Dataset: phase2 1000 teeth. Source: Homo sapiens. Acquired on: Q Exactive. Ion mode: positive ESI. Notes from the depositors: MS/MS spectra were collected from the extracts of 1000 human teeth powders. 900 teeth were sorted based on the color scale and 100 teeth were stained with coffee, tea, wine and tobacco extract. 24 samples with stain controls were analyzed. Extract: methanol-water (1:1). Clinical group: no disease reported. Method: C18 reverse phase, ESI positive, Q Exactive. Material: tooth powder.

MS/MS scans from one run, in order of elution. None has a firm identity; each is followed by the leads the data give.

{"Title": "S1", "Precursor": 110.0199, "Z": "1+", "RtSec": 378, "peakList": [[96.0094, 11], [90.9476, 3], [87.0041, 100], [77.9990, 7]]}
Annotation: Probably not a sample metabolite as such: magnesium adduct ion, MgC2H4N3O+.

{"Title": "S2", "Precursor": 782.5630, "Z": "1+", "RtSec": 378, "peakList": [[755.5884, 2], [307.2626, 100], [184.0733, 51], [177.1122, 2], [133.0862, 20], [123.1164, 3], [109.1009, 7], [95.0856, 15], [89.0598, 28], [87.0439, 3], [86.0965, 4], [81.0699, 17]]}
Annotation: Ion formula probably C42H82NNaO8P+. A better scan would help confirm this.
Peak formulas, by exact mass: 81.0699 C6H9+; 95.0856 C7H11+; 109.1009 C8H13+; 307.2626 C20H35O2+

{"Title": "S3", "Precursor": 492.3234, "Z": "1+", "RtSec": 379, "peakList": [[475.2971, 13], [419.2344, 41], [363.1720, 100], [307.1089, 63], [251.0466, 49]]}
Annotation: Tentatively bis(2,4-ditert-butylphenyl) hydrogen phosphate, CC(C)(C)c1ccc(OP(=O)(O)Oc2ccc(C(C)(C)C)cc2C(C)(C)C)c(C(C)(C)C)c1 (C28H43O4P, [M+NH4]+). Class: Organic phosphoric acids and derivatives.
Peak formulas, by exact mass: 251.0466 C12H12O4P+; 307.1089 C16H20O4P+; 363.1720 C20H28O4P+; 419.2344 C24H36O4P+ (loss of C4H11N); 475.2971 C28H44O4P+ (loss of NH3)
Possible structures for C28H43O4P [M+NH4]+ (probability): 64% bis(2,4-ditert-butylphenyl) hydrogen phosphate, CC(C)(C)c1ccc(OP(=O)(O)Oc2ccc(C(C)(C)C)cc2C(C)(C)C)c(C(C)(C)C)c1; 4% bis(2,6-ditert-butylphenyl) hydrogen phosphate, CC(C)(C)c1cccc(C(C)(C)C)c1OP(=O)(O)Oc1c(C(C)(C)C)cccc1C(C)(C)C; 3% bis(3,5-ditert-butylphenyl) hydrogen phosphate, CC(C)(C)c1cc(OP(=O)(O)Oc2cc(C(C)(C)C)cc(C(C)(C)C)c2)cc(C(C)(C)C)c1; 29% not listed
